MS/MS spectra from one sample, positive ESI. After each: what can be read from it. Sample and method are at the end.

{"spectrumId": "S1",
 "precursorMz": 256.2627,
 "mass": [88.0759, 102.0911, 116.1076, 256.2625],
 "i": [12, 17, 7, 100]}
Likely Palmitamide, CCCCCCCCCCCCCCCC(N)=O or a close isomer (C16H33NO, [M+H]+). Likely class: Fatty Acyls. Retention 493 s.
Structure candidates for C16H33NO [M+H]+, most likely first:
Palmitamide, CCCCCCCCCCCCCCCC(N)=O: 77%
none of these: 23%
Peak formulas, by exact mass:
88.0759: C4H10NO+
102.0911: C5H12NO+
116.1076: C6H14NO+
256.2625: C16H34NO+ precursor

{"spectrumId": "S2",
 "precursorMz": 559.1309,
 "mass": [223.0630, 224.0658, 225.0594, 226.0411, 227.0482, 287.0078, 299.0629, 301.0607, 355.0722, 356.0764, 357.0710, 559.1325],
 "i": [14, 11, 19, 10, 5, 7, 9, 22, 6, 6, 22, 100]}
Likely siloxane background ion. This scan alone may not settle the call. Retention 530 s.

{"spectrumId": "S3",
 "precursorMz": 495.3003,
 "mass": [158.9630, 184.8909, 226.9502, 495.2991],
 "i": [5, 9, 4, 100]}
The ion is C29H45NaO3P+. This ion alone may not settle the call. Retention 577 s.

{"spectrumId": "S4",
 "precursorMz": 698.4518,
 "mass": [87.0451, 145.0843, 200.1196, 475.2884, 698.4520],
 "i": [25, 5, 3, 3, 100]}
Likely siloxane background ion. This scan alone may not settle the call. Retention 587 s.

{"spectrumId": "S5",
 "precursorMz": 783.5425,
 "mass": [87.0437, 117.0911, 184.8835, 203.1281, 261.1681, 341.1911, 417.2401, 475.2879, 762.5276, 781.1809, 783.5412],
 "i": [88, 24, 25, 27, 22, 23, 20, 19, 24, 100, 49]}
Low-mass fragments fit 117.0911 C6H13O2+, 87.0437 C4H7O2+. Retention 619 s.

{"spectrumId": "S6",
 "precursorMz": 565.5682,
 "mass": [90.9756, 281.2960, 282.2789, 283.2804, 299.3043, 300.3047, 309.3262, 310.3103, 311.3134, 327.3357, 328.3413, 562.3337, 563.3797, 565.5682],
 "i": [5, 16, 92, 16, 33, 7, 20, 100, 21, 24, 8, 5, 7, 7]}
Tentative composition C36H73N2O2+. The call may need more than this one scan. Retention 636 s.
Structure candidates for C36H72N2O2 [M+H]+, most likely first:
N-[2-(hexadecanoylamino)ethyl]octadecanamide, CCCCCCCCCCCCCCCCCC(=O)NCCNC(=O)CCCCCCCCCCCCCCC: 8%
CCCCCCCCCCCCCCCC(=O)NCCN(CC)C(=O)CCCCCCCCCCCCCCC (in silico): 4%
none of these: 88%
Peak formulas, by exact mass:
282.2789: C18H36NO+
299.3043: C18H39N2O+
309.3262: C20H41N2+
310.3103: C20H40NO+
327.3357: C20H43N2O+
565.5682: C36H73N2O2+ precursor

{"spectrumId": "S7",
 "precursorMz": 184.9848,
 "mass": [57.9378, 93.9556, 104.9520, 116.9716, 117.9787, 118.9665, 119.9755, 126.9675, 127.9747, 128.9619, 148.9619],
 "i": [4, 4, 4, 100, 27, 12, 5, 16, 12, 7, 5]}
Likely inorganic or metal-containing ion. Retention 638 s.

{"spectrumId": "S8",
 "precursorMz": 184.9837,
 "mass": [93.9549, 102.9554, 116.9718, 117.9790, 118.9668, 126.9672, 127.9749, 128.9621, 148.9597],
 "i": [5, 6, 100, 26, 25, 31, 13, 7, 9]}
Likely inorganic or metal-containing ion. Retention 675 s.

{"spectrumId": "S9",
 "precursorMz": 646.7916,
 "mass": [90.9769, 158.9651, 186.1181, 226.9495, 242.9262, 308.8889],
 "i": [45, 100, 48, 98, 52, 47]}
Likely inorganic or metal-containing ion. Retention 684 s.

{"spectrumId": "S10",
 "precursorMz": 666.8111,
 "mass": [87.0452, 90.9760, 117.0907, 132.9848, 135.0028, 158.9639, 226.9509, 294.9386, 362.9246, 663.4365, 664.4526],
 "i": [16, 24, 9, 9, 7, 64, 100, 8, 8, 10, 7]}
Likely inorganic or metal-containing ion. Retention 698 s.

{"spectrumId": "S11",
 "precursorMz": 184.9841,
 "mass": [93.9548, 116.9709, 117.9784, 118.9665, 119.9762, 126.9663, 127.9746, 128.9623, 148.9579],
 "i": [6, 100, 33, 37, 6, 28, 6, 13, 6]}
Likely inorganic or metal-containing ion. Retention 705 s.

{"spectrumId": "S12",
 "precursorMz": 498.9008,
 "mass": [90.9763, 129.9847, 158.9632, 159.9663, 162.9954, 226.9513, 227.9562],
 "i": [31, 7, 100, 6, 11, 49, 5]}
Probably not a sample metabolite as such: salt cluster ion, C7H3O10F6Na6+. Retention 711 s.

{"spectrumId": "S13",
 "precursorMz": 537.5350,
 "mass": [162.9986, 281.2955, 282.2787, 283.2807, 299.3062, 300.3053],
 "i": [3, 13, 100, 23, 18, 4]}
Tentatively N-[2-(hexadecanoylamino)ethyl]hexadecanamide, CCCCCCCCCCCCCCCC(=O)NCCNC(=O)CCCCCCCCCCCCCCC or a related isomer (C34H68N2O2, [M+H]+). Likely class: Fatty Acyls. Retention 712 s.
Structure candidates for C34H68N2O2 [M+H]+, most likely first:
N-[2-(hexadecanoylamino)ethyl]hexadecanamide, CCCCCCCCCCCCCCCC(=O)NCCNC(=O)CCCCCCCCCCCCCCC: 68%
none of these: 32%
Peak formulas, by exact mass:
281.2955: C18H37N2+
282.2787: C18H36NO+
299.3062: C18H39N2O+

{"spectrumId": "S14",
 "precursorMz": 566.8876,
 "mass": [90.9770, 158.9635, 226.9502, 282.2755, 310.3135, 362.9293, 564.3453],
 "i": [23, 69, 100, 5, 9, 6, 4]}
Likely inorganic or metal-containing ion. Retention 728 s.

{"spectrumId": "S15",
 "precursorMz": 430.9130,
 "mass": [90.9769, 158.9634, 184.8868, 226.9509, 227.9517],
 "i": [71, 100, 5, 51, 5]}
Probably not a sample metabolite as such: salt cluster ion, C6H6O12Na7+. Retention 733 s.

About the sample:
Organism or sample type: Mus musculus
Mass spectrometer: maXis
Preparation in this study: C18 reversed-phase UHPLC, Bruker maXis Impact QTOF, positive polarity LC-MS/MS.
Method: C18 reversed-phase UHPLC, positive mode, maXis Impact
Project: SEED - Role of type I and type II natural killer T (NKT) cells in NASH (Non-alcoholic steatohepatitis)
